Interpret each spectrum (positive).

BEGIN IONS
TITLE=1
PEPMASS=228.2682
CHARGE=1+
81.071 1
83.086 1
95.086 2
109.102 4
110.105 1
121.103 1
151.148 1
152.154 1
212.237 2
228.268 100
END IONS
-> Best ion formula, uncertain: C15H34N+. It comes off at 4.9 min.

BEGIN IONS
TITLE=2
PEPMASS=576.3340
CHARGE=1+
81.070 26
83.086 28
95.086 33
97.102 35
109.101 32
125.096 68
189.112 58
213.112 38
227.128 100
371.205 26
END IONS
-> Small ions: 109.101 C8H13+, 97.102 C7H13+, 95.086 C7H11+, 83.086 C6H11+, 81.070 C6H9+. Formula candidates: C32H50NO6S+ (score 0.18, explains 91%). It comes off at 4.9 min.

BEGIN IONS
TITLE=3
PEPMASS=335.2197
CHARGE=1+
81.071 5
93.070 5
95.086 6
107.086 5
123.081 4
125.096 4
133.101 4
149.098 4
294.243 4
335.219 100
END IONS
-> C18H32NaO4+; most likely C18H32O4 as [M+Na]+. No structure assigned. This scan alone may not settle the call. (p = 0.74). It comes off at 4.9 min.
Peak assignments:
  m/z 335.219 C18H32NaO4+ precursor
  m/z 133.101 C10H13+
  m/z 107.086 C8H11+
  m/z 95.086 C7H11+
  m/z 93.070 C7H9+

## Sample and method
Listed for the study as a whole: Homo sapiens, environmental samples
MS platform: Orbitrap (Q-Exactive)
Preparation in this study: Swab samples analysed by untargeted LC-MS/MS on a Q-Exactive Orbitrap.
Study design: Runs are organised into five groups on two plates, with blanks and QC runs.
Material: swab
Accession: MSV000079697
